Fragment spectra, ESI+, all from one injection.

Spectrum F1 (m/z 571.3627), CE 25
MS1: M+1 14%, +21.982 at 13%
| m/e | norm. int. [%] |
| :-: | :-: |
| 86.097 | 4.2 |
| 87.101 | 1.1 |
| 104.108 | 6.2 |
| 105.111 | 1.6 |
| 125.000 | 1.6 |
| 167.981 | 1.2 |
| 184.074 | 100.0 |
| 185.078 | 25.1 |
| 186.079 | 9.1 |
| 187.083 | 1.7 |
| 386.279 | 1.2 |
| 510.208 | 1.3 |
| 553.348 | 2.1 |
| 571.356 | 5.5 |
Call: Likely the lipid LPC 22:5 (C30H52NO7P, [M+H]+). The selected precursor is its M+1 isotope peak. RT = 1.7 min

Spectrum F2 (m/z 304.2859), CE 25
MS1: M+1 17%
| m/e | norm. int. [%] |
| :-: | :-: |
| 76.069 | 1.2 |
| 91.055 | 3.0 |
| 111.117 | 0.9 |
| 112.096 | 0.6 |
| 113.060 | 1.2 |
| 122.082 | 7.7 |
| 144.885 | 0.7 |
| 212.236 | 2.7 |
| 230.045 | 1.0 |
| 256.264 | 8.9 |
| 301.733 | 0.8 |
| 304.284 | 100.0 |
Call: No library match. No confident formula. Small ions: 122.082 C4H12NO3+, 91.055 C7H7+. Possible markers: 91.055 (benzyl or tropylium). RT = 1.4 min

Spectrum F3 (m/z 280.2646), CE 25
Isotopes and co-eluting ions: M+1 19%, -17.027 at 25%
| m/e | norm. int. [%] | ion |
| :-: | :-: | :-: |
| 81.071 | 39.6 | C6H9+ |
| 83.086 | 23.8 | C6H11+ |
| 95.086 | 48.1 | C7H11+ |
| 97.102 | 20.7 | C7H13+ |
| 109.102 | 38.3 | C8H13+ |
| 121.102 | 15.2 |  |
| 123.118 | 22.5 | C9H15+ |
| 133.102 | 18.6 | C10H13+ |
| 135.117 | 15.3 | C10H15+ |
| 147.118 | 16.8 | C11H15+ |
| 149.024 | 26.1 |  |
| 149.133 | 16.9 | C11H17+ |
| 150.027 | 25.4 |  |
| 161.133 | 15.9 |  |
| 165.164 | 15.8 | C12H21+ |
| 245.227 | 75.7 |  |
| 263.238 | 87.7 |  |
| 280.265 | 100.0 | C18H34NO+ (precursor) |
Call: The ion is C18H34NO+. RT = 1.5 min

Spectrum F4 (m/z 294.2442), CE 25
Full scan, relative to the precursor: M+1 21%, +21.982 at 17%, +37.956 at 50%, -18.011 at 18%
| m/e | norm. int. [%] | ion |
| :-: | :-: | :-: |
| 81.071 | 18.8 | C6H9+ |
| 93.071 | 13.7 | C7H9+ |
| 95.087 | 17.6 | C7H11+ |
| 107.086 | 15.1 | C8H11+ |
| 109.102 | 14.6 | C8H13+ |
| 121.102 | 16.1 |  |
| 133.102 | 14.5 | C10H13+ |
| 135.118 | 17.8 | C10H15+ |
| 147.118 | 12.4 | C11H15+ |
| 149.134 | 13.4 | C11H17+ |
| 151.112 | 13.8 | C10H15O+ |
| 161.133 | 13.4 | C12H17+ |
| 170.118 | 41.5 | C9H16NO2+ |
| 221.118 | 29.9 |  |
| 259.207 | 19.4 |  |
| 276.204 | 20.4 |  |
| 277.217 | 100.0 |  |
| 294.246 | 70.2 | C18H32NO2+ (precursor) |
Call: The ion is C18H32NO2+. RT = 1.4 min

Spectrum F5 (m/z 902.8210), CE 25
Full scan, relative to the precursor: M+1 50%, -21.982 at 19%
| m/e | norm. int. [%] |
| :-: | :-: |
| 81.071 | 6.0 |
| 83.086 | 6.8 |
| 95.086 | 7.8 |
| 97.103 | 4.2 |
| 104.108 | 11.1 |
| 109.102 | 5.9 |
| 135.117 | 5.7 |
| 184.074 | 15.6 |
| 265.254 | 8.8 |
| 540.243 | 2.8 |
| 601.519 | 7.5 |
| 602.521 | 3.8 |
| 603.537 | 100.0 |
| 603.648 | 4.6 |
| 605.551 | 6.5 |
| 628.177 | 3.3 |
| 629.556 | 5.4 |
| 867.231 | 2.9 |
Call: The ion is C57H108NO6+. RT = 1.9 min

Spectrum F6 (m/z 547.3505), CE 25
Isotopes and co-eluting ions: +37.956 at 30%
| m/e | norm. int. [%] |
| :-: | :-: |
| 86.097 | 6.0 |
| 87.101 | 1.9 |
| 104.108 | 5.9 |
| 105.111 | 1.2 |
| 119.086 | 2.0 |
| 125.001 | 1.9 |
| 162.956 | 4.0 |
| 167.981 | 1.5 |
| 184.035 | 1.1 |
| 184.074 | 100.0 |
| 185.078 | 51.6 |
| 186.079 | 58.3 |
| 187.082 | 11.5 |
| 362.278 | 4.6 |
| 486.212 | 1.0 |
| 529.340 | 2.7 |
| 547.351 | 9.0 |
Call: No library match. No confident formula. Small ions: 104.108 C5H14NO+, 86.097 C5H12N+. RT = 1.6 min

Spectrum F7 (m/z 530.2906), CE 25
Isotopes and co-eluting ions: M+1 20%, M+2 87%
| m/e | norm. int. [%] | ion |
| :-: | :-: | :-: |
| 81.071 | 13.4 | C6H9+ |
| 87.045 | 15.3 | C4H7O2+ |
| 95.086 | 14.0 | C7H11+ |
| 103.040 | 100.0 | C4H7O3+ |
| 104.108 | 25.4 | C5H14NO+ |
| 105.071 | 10.1 | C8H9+ |
| 119.086 | 18.8 | C9H11+ |
| 121.102 | 10.7 |  |
| 133.102 | 10.1 | C10H13+ |
| 146.983 | 19.9 |  |
| 157.050 | 17.9 | C7H9O4+ |
| 184.074 | 40.6 | C5H15NO4P+ |
| 203.180 | 21.8 | C15H23+ |
| 269.226 | 10.8 |  |
| 325.275 | 11.5 | C20H37O3+ |
| 389.267 | 72.0 |  |
| 471.251 | 33.0 |  |
| 479.188 | 23.1 |  |
Call: Tentative composition C26H45NO8P+. RT = 1.8 min

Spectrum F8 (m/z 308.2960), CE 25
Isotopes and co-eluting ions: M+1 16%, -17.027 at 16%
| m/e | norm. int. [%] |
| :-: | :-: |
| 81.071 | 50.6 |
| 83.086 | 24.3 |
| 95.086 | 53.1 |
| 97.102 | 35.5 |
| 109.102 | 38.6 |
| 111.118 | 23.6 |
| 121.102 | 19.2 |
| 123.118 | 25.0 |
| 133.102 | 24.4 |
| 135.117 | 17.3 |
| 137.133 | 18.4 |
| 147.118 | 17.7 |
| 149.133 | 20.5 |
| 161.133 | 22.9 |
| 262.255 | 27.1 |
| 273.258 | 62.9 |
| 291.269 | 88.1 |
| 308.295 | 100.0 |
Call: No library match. No confident formula. Neutral losses: C2H6O to 262.255. Small ions: 149.133 C11H17+, 137.133 C10H17+, 123.118 C9H15+, 111.118 C8H15+, 109.102 C8H13+, 97.102 C7H13+, 95.086 C7H11+, 83.086 C6H11+, 81.071 C6H9+. RT = 1.8 min

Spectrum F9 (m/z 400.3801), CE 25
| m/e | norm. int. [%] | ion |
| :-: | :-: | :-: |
| 81.071 | 1.0 |  |
| 85.029 | 74.4 | C4H5O2+ |
| 88.077 | 1.3 |  |
| 89.061 | 0.9 |  |
| 95.087 | 1.2 |  |
| 100.083 | 1.9 |  |
| 100.091 | 2.0 |  |
| 100.099 | 1.5 |  |
| 110.921 | 0.9 |  |
| 121.065 | 0.9 |  |
| 144.103 | 2.6 |  |
| 227.748 | 2.5 |  |
| 239.237 | 4.2 |  |
| 271.155 | 3.7 |  |
| 338.343 | 17.0 |  |
| 341.270 | 16.3 |  |
| 382.369 | 2.0 |  |
| 400.382 | 100.0 | C24H50NO3+ (precursor) |
Call: Tentative composition C24H50NO3+. This ion alone may not settle the call. The spectrum may be mixed. RT = 2.0 min

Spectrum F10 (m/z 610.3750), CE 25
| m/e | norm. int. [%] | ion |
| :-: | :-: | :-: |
| 86.097 | 4.8 | C5H12N+ |
| 91.058 | 4.5 |  |
| 104.108 | 3.9 |  |
| 167.057 | 4.2 | C5H11O6+ |
| 184.074 | 100.0 | C5H15NO4P+ |
| 221.086 | 1.8 |  |
| 239.096 | 10.6 | C15H13NO2+• |
| 285.011 | 9.0 |  |
| 299.063 | 9.8 |  |
| 355.071 | 39.0 |  |
| 373.082 | 3.7 |  |
| 415.036 | 2.5 |  |
| 418.998 | 3.6 |  |
| 483.250 | 1.5 |  |
| 538.309 | 1.5 |  |
| 542.322 | 1.7 |  |
| 575.507 | 2.3 |  |
| 610.380 | 10.1 | C29H57NO10P+ (precursor) |
Call: A weak lead: PC 21:1;O2, C29H57NO10P, [M]+. A better scan would help confirm this. The spectrum may be mixed. RT = 2.0 min

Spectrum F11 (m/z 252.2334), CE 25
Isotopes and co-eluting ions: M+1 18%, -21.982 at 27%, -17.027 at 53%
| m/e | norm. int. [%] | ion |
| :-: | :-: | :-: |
| 81.071 | 28.1 | C6H9+ |
| 83.086 | 9.0 | C6H11+ |
| 95.086 | 32.7 | C7H11+ |
| 97.102 | 10.5 | C7H13+ |
| 107.087 | 7.6 | C8H11+ |
| 109.102 | 16.3 | C8H13+ |
| 114.092 | 8.6 | C6H12NO+ |
| 121.102 | 15.5 |  |
| 123.118 | 17.3 | C9H15+ |
| 133.102 | 12.9 | C10H13+ |
| 135.118 | 17.4 | C10H15+ |
| 137.133 | 22.5 | C10H17+ |
| 147.117 | 11.9 |  |
| 151.149 | 14.5 | C11H19+ |
| 161.134 | 13.6 |  |
| 217.196 | 74.5 | C16H25+ loss of H2O + NH3 |
| 235.207 | 85.6 | C16H27O+ loss of NH3 |
| 252.234 | 100.0 | C16H30NO+ (precursor) |
Call: Ion C16H30NO+, likely [M+H]+ of C16H29NO; structure open. RT = 1.9 min

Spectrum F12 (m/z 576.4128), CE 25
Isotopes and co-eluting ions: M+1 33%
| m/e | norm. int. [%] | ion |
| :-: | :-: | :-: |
| 87.045 | 13.5 | C4H7O2+ |
| 89.061 | 85.1 | C4H9O2+ |
| 104.108 | 9.7 |  |
| 121.066 | 18.1 | C8H9O+ |
| 131.071 | 7.5 | C6H11O3+ |
| 133.087 | 100.0 | C6H13O3+ |
| 147.081 | 8.6 | C10H11O+ |
| 165.092 | 27.2 | C10H13O2+ |
| 177.113 | 38.4 | C8H17O4+ |
| 209.118 | 14.1 |  |
| 221.139 | 8.0 |  |
| 227.089 | 7.7 |  |
| 233.191 | 36.0 |  |
| 277.217 | 78.7 |  |
| 321.243 | 12.8 |  |
| 447.260 | 30.9 |  |
| 559.386 | 55.7 |  |
| 576.410 | 18.8 | C30H58NO9+ (precursor) |
Call: Tentatively Anapoe-X-114, CC(C)(C)CC(C)(C)c1ccc(OCCOCCOCCOCCOCCOCCOCCOCCO)cc1 (C30H54O9, [M+NH4]+). RT = 1.5 min.
Ranked candidates for C30H54O9 [M+NH4]+: Anapoe-X-114, CC(C)(C)CC(C)(C)c1ccc(OCCOCCOCCOCCOCCOCCOCCOCCO)cc1, p=52%; CCCCCCCCc1ccc(OCCOCCOCCOCCOCCOCCOCCOCCO)cc1, p=11%; something else, p=37%

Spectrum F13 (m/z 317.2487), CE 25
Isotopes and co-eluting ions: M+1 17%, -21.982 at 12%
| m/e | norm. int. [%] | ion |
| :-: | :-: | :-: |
| 81.071 | 8.4 | C6H9+ |
| 105.071 | 10.0 | C8H9+ |
| 119.086 | 8.9 | C9H11+ |
| 129.070 | 6.6 | C10H9+ |
| 131.086 | 12.3 | C10H11+ |
| 145.102 | 11.3 | C11H13+ |
| 157.102 | 7.0 | C12H13+ |
| 175.150 | 7.5 | C13H19+ |
| 183.118 | 13.1 |  |
| 187.112 | 7.8 | C13H15O+ |
| 197.134 | 6.7 |  |
| 201.128 | 18.3 | C14H17O+ |
| 201.165 | 11.5 | C15H21+ |
| 241.195 | 7.8 |  |
| 243.212 | 10.3 | C18H27+ loss of C3H6O2 |
| 267.212 | 21.0 | C20H27+ loss of CH6O2 |
| 285.223 | 38.4 | C20H29O+ loss of CH4O |
| 317.249 | 100.0 | C21H33O2+ (precursor) |
Call: Ion C21H33O2+, likely [M+H]+ of C21H32O2; structure open. Likely class: Fatty Acyls. RT = 2.0 min

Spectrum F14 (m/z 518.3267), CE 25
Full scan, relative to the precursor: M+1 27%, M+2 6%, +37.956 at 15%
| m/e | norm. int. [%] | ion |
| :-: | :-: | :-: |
| 86.097 | 3.7 |  |
| 104.108 | 12.4 | C5H14NO+ |
| 184.074 | 100.0 | C5H15NO4P+ |
| 500.316 | 3.3 |  |
| 518.326 | 8.8 | C26H49NO7P+ (precursor) |
Call: Ion C26H49NO7P+, likely [M+H]+ of C26H48NO7P; structure open. Likely class: Glycerophospholipids. RT = 1.5 min

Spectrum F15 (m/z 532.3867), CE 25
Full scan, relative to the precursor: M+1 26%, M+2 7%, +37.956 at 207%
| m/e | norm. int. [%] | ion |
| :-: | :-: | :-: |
| 86.097 | 9.3 |  |
| 87.045 | 10.3 | C4H7O2+ |
| 89.061 | 77.1 |  |
| 104.108 | 9.2 |  |
| 121.066 | 21.9 | C8H9O+ |
| 133.087 | 100.0 |  |
| 146.983 | 15.5 |  |
| 162.956 | 21.0 |  |
| 165.092 | 37.4 | C10H13O2+ |
| 177.113 | 36.7 |  |
| 209.118 | 22.8 | C12H17O3+ |
| 233.191 | 29.8 | C16H25O+ from *CCOc1ccc(C(C)(C)CC(C)(C)C)cc1 |
| 277.217 | 64.4 | C18H29O2+ from *CCOCCOc1ccc(C(C)(C)CC(C)(C)C)cc1 |
| 321.244 | 19.5 |  |
| 403.234 | 62.4 | C20H35O8+ from *c1ccc(OCCOCCOCCOCCOCCOCCOCCO)cc1 |
| 473.210 | 25.2 |  |
| 515.360 | 75.6 |  |
| 532.385 | 13.3 | C28H54NO8+ (precursor) |
Call: Likely CC(C)(C)CC(C)(C)c1ccc(OCCOCCOCCOCCOCCOCCOCCO)cc1 (C28H50O8, [M+NH4]+). Likely class: Benzene and substituted derivatives. RT = 1.5 min.
Ranked candidates for C28H50O8 [M+NH4]+: CC(C)(C)CC(C)(C)c1ccc(OCCOCCOCCOCCOCCOCCOCCO)cc1, p=77%; something else, p=23%

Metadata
Acquired on: Thermo Q Exactive Plus Orbitrap
Run details: method: positive mode, reversed phase C18; run type: pooled QC; material: Liver; chromatography: Reversed phase; ACQUITY UPLC CSH C18 (100 x 2.1mm,1.7um)
Title: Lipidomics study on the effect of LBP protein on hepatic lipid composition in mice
